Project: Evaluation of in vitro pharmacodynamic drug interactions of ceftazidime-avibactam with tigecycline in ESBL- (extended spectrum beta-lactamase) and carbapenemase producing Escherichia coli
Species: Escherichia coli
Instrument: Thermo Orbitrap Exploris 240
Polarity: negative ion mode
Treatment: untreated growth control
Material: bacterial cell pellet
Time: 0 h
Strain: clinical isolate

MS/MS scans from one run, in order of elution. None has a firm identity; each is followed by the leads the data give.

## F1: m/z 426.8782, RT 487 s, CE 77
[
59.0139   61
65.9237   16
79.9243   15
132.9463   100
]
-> Likely inorganic or metal-containing ion.

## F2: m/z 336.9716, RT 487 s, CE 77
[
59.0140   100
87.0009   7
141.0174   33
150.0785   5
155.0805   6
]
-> Reads as salt cluster ion (C8H12O8NaK2-). This scan alone may not settle the call.

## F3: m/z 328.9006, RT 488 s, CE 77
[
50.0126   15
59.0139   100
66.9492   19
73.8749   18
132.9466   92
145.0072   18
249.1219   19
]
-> Reads as salt cluster ion (C4H9O8ClPK2-).
